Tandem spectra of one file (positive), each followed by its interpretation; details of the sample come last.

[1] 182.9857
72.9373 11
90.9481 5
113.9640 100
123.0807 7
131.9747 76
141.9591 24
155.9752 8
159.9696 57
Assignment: Likely inorganic or metal-containing ion. Observed at 12.2 min. Collision energy 30.

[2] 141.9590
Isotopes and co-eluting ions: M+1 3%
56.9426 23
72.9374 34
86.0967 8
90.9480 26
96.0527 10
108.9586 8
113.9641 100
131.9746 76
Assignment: Likely inorganic or metal-containing ion. Observed at 12.2 min. Collision energy 30.

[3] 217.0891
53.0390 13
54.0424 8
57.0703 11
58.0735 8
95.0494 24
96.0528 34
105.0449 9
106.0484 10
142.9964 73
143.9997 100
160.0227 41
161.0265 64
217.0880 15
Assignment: Reads as magnesium adduct ion (MgC4H16N3O4Na+). Observed at 12.1 min. Collision energy 30.

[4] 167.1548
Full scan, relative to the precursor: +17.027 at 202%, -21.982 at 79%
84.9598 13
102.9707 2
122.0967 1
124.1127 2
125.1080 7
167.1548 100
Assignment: Tentative composition C10H19N2+. Observed at 12.2 min. Collision energy 30.

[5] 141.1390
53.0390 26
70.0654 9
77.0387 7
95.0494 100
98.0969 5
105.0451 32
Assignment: Ion C8H17N2+, likely [M+H]+ of C8H16N2; structure open. Much of the strong signal is not assigned to this ion. The spectrum may be mixed. Observed at 12.1 min. Collision energy 30.

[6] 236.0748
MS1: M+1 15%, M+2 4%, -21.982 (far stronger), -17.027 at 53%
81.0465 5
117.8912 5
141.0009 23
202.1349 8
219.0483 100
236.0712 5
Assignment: Tentative composition C12H14NO2S+. Observed at 12.1 min. Collision energy 30.
Assigned peaks: 219.0483: C12H11O2S+ (loss of NH3) | 141.0009: C6H5O2S+ (loss of C6H9N)

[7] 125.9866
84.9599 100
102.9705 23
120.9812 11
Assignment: Reads as calcium adduct ion (CaC3H4NO2+). Observed at 12.2 min. Collision energy 30.

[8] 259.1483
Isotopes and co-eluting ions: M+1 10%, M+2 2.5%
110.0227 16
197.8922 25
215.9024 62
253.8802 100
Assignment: Likely inorganic or metal-containing ion. This scan alone may not settle the call. Observed at 12.2 min. Collision energy 30.

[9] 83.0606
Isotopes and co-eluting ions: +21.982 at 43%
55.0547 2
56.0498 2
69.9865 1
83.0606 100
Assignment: Ion C4H7N2+, likely [M+H]+ of C4H6N2; structure open. Observed at 12.2 min. Collision energy 30.

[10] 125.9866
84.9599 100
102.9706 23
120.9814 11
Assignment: Reads as calcium adduct ion (CaC3H4NO2+). Observed at 12.1 min. Collision energy 30.

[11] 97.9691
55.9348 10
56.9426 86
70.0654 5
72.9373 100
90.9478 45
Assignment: Likely inorganic or metal-containing ion. Observed at 12.2 min. Collision energy 30.

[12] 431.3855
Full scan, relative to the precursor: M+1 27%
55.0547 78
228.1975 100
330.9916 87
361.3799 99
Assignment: Tentative composition C24H51N2O4+. Observed at 12.1 min. Collision energy 30.

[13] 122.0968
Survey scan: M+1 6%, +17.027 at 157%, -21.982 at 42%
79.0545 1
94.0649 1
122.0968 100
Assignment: Ion C8H12N+, likely [M+H]+ of C8H11N; structure open. This scan alone may not settle the call. Observed at 12.2 min. Collision energy 30.
Assigned peaks: 122.0968: C8H12N+ (precursor) | 94.0649: C6H8N+ (loss of C2H4) | 79.0545: C6H7+ (loss of C2H5N)
Structure candidates for C8H11N [M+H]+, most likely first: 5-Ethyl-2-methylpyridine, CCc1ccc(C)nc1 37% | 2,4,6-Trimethylpyridine, Cc1cc(C)nc(C)c1 9% | 4-ethylaniline, CCc1ccc(N)cc1 9% | other 45%

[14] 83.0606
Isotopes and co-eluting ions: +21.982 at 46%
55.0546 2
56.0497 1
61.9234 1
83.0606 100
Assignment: Ion C4H7N2+, likely [M+H]+ of C4H6N2; structure open. Observed at 12.1 min. Collision energy 30.

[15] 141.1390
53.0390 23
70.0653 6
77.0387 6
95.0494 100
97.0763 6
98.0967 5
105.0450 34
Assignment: Ion C8H17N2+, likely [M+H]+ of C8H16N2; structure open. Much of the strong signal is not assigned to this ion. The spectrum may be mixed. Observed at 12.2 min. Collision energy 30.

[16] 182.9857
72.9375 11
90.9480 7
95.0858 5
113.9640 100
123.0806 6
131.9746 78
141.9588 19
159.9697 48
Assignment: Likely inorganic or metal-containing ion. Observed at 12.1 min. Collision energy 30.

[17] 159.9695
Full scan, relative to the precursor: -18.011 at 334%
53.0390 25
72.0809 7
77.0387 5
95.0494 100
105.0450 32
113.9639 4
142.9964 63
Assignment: Not annotated. Observed at 12.2 min. Collision energy 30.

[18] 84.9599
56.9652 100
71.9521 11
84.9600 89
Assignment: Likely inorganic or metal-containing ion. This scan alone may not settle the call. Observed at 12.2 min. Collision energy 30.

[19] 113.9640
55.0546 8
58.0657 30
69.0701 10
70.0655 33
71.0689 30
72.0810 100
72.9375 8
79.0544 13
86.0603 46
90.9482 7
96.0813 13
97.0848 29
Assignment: Not annotated. The spectrum may be mixed. Observed at 12.1 min. Collision energy 30.

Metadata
Source: Homo sapiens
Instrument: Thermo Q Exactive Plus Orbitrap
Method: HILIC, positive mode
Time: time point 19
Material: jejunum lumen supernatant
Sample: factor: Time point 19
Study: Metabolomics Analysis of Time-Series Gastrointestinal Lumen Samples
